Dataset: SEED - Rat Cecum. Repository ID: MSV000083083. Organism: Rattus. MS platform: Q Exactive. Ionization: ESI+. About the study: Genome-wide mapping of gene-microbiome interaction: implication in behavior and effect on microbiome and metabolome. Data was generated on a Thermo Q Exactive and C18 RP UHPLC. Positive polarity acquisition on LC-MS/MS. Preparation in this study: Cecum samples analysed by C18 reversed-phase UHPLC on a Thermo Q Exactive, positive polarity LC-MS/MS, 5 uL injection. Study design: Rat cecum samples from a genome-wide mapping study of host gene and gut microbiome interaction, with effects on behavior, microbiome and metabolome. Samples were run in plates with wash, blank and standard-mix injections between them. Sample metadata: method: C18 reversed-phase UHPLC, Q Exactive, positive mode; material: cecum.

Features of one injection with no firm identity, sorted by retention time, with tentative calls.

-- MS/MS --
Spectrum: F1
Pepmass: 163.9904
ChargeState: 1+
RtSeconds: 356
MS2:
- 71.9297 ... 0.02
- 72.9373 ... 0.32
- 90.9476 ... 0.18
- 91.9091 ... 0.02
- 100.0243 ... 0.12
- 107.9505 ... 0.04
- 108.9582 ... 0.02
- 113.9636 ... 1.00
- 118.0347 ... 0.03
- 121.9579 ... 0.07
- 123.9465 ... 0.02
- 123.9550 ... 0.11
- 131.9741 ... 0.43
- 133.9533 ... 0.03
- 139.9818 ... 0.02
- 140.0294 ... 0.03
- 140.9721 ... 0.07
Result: Likely inorganic or metal-containing ion.

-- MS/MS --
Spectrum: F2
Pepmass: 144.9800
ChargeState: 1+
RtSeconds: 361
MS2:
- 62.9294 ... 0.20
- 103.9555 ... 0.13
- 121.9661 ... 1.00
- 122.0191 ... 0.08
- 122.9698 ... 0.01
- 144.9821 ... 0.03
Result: Likely inorganic or metal-containing ion. This scan alone may not settle the call.

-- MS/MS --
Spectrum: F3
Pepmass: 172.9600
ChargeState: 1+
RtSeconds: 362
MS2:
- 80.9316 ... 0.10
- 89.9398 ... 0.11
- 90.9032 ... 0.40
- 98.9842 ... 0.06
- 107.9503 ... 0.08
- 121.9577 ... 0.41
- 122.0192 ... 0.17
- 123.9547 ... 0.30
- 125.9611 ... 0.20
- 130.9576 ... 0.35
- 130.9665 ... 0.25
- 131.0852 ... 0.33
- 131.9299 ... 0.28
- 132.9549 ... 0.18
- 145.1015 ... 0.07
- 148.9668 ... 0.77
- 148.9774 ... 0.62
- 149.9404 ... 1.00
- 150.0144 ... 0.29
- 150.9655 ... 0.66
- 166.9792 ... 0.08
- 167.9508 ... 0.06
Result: Likely inorganic or metal-containing ion.

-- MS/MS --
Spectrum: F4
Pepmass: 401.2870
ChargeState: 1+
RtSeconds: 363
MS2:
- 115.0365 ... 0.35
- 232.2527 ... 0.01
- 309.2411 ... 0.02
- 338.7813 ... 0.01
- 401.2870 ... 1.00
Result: Ion formula probably C20H42NaO6+.
Candidates for C20H42O6 [M+Na]+, with the chance of each: 3-[5-(trimethoxymethyl)tridecoxy]propane-1,2-diol, CCCCCCCCC(CCCCOCC(O)CO)C(OC)(OC)OC, p=0.07; 3-[2-(triethoxymethyl)decoxy]propane-1,2-diol, CCCCCCCCC(COCC(O)CO)C(OCC)(OCC)OCC, p=0.03; something else, p=0.90
Peak formulas, by exact mass: 115.0365 C3H8NaO3+; 401.2870 precursor

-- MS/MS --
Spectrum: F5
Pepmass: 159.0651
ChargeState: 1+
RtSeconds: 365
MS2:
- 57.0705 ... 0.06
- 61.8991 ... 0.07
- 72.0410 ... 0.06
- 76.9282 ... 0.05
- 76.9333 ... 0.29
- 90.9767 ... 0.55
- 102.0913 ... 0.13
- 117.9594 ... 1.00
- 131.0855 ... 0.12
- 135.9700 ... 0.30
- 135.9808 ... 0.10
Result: Likely inorganic or metal-containing ion.

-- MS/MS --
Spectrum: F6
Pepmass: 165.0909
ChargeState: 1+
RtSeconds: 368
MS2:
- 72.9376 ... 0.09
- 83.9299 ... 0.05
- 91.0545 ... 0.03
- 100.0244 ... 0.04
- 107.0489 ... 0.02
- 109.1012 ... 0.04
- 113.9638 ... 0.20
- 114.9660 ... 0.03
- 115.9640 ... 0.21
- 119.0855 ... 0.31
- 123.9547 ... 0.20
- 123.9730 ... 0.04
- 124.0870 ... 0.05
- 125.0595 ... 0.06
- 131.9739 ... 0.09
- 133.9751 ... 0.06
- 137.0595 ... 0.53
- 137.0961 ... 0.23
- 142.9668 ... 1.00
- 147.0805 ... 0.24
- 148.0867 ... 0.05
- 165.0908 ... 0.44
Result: C10H13O2+; most likely C10H12O2 as [M+H]+. No structure assigned.

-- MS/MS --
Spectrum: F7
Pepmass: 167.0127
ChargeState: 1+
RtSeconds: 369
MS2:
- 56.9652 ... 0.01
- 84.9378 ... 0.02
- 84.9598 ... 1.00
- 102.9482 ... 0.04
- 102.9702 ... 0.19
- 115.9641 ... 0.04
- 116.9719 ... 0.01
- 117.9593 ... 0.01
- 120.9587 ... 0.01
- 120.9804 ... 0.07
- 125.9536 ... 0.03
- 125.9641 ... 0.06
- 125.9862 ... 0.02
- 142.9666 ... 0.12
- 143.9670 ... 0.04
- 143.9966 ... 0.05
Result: Likely inorganic or metal-containing ion.

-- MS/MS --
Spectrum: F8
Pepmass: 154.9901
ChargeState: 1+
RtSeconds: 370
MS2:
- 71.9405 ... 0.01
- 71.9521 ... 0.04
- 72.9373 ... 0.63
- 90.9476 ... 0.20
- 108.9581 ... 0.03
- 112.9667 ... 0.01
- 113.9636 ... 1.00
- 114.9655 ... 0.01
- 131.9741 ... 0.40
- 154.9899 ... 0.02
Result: Likely inorganic or metal-containing ion.
